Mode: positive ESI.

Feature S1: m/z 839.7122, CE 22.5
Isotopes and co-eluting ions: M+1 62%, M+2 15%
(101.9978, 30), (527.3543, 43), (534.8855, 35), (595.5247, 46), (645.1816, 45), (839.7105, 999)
The ion is C52H96NaO6+. This ion alone may not settle the call. It comes off at 14.0 min.

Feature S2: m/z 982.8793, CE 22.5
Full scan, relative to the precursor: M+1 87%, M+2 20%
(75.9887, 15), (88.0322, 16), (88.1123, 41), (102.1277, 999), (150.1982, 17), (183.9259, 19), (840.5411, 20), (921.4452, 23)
Best ion formula, uncertain: C63H116NO6+. It comes off at 14.0 min.

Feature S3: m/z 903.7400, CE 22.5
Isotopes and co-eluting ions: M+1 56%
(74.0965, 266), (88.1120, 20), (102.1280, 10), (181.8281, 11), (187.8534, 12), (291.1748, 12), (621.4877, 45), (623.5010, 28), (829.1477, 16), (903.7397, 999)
The ion is C57H100NaO6+. This scan alone may not settle the call. It comes off at 14.0 min.

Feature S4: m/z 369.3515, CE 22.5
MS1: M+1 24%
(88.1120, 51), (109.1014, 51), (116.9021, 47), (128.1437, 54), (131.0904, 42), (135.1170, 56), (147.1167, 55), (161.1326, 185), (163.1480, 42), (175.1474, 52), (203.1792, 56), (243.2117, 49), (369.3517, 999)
Best ion formula, uncertain: C27H45+. It comes off at 14.0 min.
Annotated peaks: 369.3517 C27H45+ (precursor); 243.2117 C18H27+ (C9H18 lost); 203.1792 C15H23+ (C12H22 lost); 175.1474 C13H19+ (C14H26 lost); 163.1480 C12H19+; 161.1326 C12H17+; 147.1167 C11H15+; 135.1170 C10H15+; 109.1014 C8H13+
Candidates, with the chance of each: CC(C)=CCCC(C)C1CCC2C3CC=C4CCCCC4(C)C3CCC12C as [M+H]+ 10%; Cholesterol, CC(C)CCCC(C)C1CCC2C3CC=C4CC(O)CCC4(C)C3CCC12C as [M+H-H2O]+ 5%; C=C(CCCC(C)C)C1CCC2C3CC=C4CCCCC4(C)C3CCC12C as [M+H]+ 4%; CC(C)CCCC(C)C1C(O)CC2C3CC=C4CCCCC4(C)C3CCC21C as [M+H-H2O]+ 3%; heptacosa-3,6,9,12,15,18-hexaene, CCC=CCC=CCC=CCC=CCC=CCC=CCCCCCCCC as [M+H]+ 3%; not listed 75%

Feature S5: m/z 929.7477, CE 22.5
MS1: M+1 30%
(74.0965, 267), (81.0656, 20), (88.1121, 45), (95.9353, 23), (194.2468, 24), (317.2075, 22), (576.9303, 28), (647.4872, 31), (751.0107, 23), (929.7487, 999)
Best ion formula, uncertain: C59H100NaO6+. The selected precursor is its M+2 isotope peak. It comes off at 14.0 min.

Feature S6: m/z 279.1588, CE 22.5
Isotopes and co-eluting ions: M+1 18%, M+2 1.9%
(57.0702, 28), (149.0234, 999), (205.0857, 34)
Ion C16H23O4+, likely [M+H]+ of C16H22O4; structure open. Likely class: Benzene and substituted derivatives. It comes off at 14.0 min.
Annotated peaks: 149.0234 C8H5O3+ (C8H18O lost)
Candidates for C16H22O4 [M+H]+, with the chance of each: Dibutyl phthalate, CCCCOC(=O)c1ccccc1C(=O)OCCCC 44%; Diisobutyl phthalate, CC(C)COC(=O)c1ccccc1C(=O)OCC(C)C 10%; Octyl hydrogen phthalate, CCCCCCCCOC(=O)c1ccccc1C(=O)O 6%; Butyl isobutyl phthalate, CCCCOC(=O)c1ccccc1C(=O)OCC(C)C 5%; not listed 35%

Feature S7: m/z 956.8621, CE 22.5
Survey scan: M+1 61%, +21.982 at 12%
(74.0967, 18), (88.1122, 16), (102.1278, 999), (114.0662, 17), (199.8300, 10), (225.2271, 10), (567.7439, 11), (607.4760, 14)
Best ion formula, uncertain: C61H114NO6+. It comes off at 14.0 min.

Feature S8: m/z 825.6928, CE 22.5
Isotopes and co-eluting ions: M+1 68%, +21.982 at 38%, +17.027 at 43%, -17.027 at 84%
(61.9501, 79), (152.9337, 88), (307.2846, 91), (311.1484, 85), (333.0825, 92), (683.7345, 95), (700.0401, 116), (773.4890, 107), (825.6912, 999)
The ion is C51H94NaO6+. This scan alone may not settle the call. It comes off at 14.0 min.

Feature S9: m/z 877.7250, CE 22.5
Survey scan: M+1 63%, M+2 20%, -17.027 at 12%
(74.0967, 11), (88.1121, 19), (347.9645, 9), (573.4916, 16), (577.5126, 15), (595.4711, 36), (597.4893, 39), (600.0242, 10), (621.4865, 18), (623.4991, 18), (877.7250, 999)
Best ion formula, uncertain: C55H98NaO6+. It comes off at 14.0 min.
Annotated peaks: 877.7250 C55H98NaO6+ (precursor); 623.4991 C39H68NaO4+; 621.4865 C39H66NaO4+; 597.4893 C39H65O4+

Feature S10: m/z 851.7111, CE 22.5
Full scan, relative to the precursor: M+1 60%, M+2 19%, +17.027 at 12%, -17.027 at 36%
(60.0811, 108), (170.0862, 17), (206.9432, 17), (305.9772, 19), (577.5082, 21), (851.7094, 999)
Best ion formula, uncertain: C53H96NaO6+. This scan alone may not settle the call. It comes off at 14.0 min.

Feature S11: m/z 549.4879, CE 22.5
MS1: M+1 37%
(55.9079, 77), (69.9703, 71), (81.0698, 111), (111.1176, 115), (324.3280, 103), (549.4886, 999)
The ion is C35H65O4+. This scan alone may not settle the call. It comes off at 14.1 min.

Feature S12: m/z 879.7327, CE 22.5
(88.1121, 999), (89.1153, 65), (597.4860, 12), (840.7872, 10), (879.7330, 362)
Best ion formula, uncertain: C55H98NaO6+. The selected precursor is its M+2 isotope peak. The spectrum may be mixed. It comes off at 14.1 min.

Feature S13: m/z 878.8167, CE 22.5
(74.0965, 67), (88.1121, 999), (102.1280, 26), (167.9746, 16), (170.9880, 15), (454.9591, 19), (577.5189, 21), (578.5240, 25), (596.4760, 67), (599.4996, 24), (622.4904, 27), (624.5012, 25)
Best ion formula, uncertain: C55H108NO6+. Likely class: Glycerolipids. The spectrum may be mixed. It comes off at 14.1 min.

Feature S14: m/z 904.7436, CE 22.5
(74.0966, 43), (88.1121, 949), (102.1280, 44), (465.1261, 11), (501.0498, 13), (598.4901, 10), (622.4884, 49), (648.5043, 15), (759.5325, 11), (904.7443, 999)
The ion is C57H100NaO6+. The selected precursor is its M+1 isotope peak. The spectrum may be mixed. It comes off at 14.1 min.

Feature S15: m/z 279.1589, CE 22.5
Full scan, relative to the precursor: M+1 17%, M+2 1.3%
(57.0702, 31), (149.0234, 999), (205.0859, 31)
Ion C16H23O4+, likely [M+H]+ of C16H22O4; structure open. Likely class: Benzene and substituted derivatives. It comes off at 14.2 min.
Annotated peaks: 149.0234 C8H5O3+ (C8H18O lost)
Candidates for C16H22O4 [M+H]+, with the chance of each: Dibutyl phthalate, CCCCOC(=O)c1ccccc1C(=O)OCCCC 44%; Diisobutyl phthalate, CC(C)COC(=O)c1ccccc1C(=O)OCC(C)C 9%; Butyl isobutyl phthalate, CCCCOC(=O)c1ccccc1C(=O)OCC(C)C 6%; Octyl hydrogen phthalate, CCCCCCCCOC(=O)c1ccccc1C(=O)O 5%; not listed 36%

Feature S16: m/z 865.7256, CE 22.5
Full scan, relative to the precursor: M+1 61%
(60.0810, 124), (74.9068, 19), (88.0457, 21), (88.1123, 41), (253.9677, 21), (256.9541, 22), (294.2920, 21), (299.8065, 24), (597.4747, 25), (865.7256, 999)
The ion is C54H98NaO6+. This ion alone may not settle the call. It comes off at 14.2 min.

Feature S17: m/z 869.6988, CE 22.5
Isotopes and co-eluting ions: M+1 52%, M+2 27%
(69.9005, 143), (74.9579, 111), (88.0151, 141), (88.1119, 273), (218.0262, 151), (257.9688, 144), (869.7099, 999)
The ion is C53H98KO6+. This ion alone may not settle the call. It comes off at 14.2 min.

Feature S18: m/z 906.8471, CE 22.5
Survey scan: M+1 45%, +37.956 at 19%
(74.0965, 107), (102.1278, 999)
Best ion formula, uncertain: C57H112NO6+. This scan alone may not settle the call. It comes off at 14.2 min.

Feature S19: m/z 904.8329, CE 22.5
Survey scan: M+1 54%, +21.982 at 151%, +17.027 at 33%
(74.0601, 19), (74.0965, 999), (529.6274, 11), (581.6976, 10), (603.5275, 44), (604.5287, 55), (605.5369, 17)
Best ion formula, uncertain: C57H110NO6+. This scan alone may not settle the call. It comes off at 14.2 min.
Annotated peaks: 604.5287 C38H70NO4+

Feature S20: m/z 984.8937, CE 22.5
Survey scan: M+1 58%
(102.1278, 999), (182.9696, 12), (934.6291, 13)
Best ion formula, uncertain: C63H118NO6+. It comes off at 14.3 min.

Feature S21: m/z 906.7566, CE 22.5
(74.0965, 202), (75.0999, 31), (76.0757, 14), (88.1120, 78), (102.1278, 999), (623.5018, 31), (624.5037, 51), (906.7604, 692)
The ion is C57H102NaO6+. The selected precursor is its M+1 isotope peak. The spectrum may be mixed. It comes off at 14.3 min.

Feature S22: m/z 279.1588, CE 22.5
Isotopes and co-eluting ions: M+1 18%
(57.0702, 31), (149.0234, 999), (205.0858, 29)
Ion C16H23O4+, likely [M+H]+ of C16H22O4; structure open. Likely class: Benzene and substituted derivatives. It comes off at 14.3 min.
Annotated peaks: 149.0234 C8H5O3+ (C8H18O lost)
Candidates for C16H22O4 [M+H]+, with the chance of each: Dibutyl phthalate, CCCCOC(=O)c1ccccc1C(=O)OCCCC 44%; Diisobutyl phthalate, CC(C)COC(=O)c1ccccc1C(=O)OCC(C)C 10%; Butyl isobutyl phthalate, CCCCOC(=O)c1ccccc1C(=O)OCC(C)C 6%; Octyl hydrogen phthalate, CCCCCCCCOC(=O)c1ccccc1C(=O)O 6%; not listed 34%

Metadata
Source: Homo sapiens
Acquired on: Thermo Q Exactive Orbitrap
Sample: time: 24 h; material: HepG2 cells; method: Reversed phase; Acquity CSH C18 (100 x 2.1mm, 1.7um); strain: HepG2; treatment: untreated control; variable: Control
Dataset: Monophasic lipidomics extraction in cancer cell line
Repository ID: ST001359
